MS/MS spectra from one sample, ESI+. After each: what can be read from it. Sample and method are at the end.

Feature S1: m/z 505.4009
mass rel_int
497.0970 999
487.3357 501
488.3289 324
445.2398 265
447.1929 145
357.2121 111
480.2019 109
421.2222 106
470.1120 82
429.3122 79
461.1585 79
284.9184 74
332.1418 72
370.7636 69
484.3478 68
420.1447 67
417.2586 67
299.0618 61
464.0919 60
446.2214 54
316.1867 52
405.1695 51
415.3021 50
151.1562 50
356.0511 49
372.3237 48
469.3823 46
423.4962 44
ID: Best ion formula, uncertain: C30H53N2O4+. This scan alone may not settle the call. Some main peaks are unassigned, so the spectrum may be mixed. Observed at 954 s.

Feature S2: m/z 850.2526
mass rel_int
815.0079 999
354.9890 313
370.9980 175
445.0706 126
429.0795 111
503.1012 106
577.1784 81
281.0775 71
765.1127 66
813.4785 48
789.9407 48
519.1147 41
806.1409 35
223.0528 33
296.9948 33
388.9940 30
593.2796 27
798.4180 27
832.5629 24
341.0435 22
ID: Reads as siloxane background ion. This scan alone may not settle the call. Confidence 0.93. Observed at 955 s.

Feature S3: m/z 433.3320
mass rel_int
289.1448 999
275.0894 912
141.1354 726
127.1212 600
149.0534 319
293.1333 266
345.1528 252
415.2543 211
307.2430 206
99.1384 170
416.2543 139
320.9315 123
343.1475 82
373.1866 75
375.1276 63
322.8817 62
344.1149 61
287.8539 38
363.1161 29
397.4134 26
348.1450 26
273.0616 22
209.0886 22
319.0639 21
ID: Best ion formula, uncertain: C27H45O4+. This scan alone may not settle the call. Some main peaks are unassigned, so the spectrum may be mixed. Observed at 935 s.

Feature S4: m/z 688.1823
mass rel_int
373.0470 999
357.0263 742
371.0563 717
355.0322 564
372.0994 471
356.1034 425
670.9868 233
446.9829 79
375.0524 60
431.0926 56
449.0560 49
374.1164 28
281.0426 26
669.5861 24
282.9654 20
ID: Reads as siloxane background ion. This scan alone may not settle the call. Confidence 0.93. Observed at 963 s.

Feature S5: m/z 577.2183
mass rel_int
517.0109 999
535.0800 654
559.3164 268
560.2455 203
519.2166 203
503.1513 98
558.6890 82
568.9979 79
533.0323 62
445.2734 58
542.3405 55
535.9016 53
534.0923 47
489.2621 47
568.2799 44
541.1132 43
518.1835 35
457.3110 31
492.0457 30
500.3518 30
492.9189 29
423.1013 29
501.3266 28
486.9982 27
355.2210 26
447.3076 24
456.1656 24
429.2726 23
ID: Reads as siloxane background ion. This scan alone may not settle the call. Confidence 0.90. Observed at 930 s.

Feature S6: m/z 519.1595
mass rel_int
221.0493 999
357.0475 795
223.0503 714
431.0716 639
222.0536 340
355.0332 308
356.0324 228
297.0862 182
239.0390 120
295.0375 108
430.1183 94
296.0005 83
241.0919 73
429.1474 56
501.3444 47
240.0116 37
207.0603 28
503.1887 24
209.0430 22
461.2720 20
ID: Reads as siloxane background ion. This scan alone may not settle the call. Confidence 0.93. Observed at 929 s.

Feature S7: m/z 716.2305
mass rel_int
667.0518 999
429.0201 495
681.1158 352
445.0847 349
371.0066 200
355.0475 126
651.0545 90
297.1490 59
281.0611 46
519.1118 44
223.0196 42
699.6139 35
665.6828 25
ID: Reads as siloxane background ion. This scan alone may not settle the call. Confidence 0.93. Observed at 913 s.

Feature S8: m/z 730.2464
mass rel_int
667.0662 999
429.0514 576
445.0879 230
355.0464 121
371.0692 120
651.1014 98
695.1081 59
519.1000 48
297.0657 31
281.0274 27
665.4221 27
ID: Reads as siloxane background ion. This scan alone may not settle the call. Confidence 0.93. Observed at 970 s.

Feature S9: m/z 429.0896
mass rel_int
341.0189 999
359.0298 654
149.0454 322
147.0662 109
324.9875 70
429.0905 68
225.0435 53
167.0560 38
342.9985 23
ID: Reads as siloxane background ion. Confidence 0.95. Observed at 942 s.

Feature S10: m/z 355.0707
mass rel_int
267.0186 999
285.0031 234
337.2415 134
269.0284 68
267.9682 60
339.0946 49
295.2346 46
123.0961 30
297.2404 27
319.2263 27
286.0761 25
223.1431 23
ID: Reads as siloxane background ion. This scan alone may not settle the call. Confidence 0.93. Observed at 949 s.

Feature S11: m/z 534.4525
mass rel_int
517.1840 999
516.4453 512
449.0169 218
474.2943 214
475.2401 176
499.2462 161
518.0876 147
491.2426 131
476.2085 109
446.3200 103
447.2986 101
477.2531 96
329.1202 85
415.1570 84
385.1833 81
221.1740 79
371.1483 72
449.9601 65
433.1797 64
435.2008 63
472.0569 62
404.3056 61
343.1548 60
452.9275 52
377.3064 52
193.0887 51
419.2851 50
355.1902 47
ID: Best ion formula, uncertain: C33H60NO4+. This scan alone may not settle the call. Some main peaks are unassigned, so the spectrum may be mixed. Observed at 923 s.

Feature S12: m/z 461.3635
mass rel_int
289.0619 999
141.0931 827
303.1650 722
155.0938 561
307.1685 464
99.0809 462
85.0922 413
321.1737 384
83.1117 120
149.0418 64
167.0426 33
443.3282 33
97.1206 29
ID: Composition C29H49O4+; not identified further. This scan alone may not settle the call. Some main peaks are unassigned, so the spectrum may be mixed. Observed at 960 s.

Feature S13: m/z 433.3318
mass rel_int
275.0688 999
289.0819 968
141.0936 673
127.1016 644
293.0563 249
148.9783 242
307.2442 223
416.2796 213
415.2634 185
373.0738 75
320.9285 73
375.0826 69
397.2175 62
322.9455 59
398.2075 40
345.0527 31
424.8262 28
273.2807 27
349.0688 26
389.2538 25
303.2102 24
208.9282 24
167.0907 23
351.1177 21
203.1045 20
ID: Best ion formula, uncertain: C27H45O4+. This scan alone may not settle the call. Some main peaks are unassigned, so the spectrum may be mixed. Observed at 958 s.

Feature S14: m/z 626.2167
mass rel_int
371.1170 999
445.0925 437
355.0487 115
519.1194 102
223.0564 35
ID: Reads as siloxane background ion. This scan alone may not settle the call. Confidence 0.93. Observed at 967 s.

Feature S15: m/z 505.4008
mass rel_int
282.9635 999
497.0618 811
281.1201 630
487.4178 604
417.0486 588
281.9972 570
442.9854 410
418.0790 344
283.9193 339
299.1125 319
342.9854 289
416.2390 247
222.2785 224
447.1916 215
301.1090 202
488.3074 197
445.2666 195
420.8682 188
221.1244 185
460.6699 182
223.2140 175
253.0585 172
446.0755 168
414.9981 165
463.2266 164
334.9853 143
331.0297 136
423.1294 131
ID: Best ion formula, uncertain: C30H53N2O4+. This scan alone may not settle the call. Some main peaks are unassigned, so the spectrum may be mixed. Observed at 925 s.

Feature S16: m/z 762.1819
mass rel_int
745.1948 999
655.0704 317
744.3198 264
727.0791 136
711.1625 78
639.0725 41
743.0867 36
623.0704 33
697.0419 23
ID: Reads as siloxane background ion. This scan alone may not settle the call. Confidence 0.93. Observed at 917 s.

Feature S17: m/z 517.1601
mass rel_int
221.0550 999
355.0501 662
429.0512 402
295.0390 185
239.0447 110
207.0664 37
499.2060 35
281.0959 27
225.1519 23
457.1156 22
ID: Reads as siloxane background ion. This scan alone may not settle the call. Confidence 0.93. Observed at 932 s.

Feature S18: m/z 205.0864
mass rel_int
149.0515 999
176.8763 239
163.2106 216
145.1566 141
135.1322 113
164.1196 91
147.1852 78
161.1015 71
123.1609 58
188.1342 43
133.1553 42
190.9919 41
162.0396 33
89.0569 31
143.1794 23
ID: Best ion formula, uncertain: C12H13O3+. This scan alone may not settle the call. Some main peaks are unassigned, so the spectrum may be mixed. Observed at 921 s.

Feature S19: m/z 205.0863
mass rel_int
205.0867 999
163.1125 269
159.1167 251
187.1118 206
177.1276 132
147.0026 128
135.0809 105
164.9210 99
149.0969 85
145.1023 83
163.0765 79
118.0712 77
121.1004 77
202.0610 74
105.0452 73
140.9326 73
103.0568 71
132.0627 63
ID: Best ion formula, uncertain: C12H13O3+. This scan alone may not settle the call. Observed at 963 s.

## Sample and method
Mass spectrometer: LTQ Velos ETD
Sample: run type: blank; method: lipidomics LC-MS/MS positive mode
Title: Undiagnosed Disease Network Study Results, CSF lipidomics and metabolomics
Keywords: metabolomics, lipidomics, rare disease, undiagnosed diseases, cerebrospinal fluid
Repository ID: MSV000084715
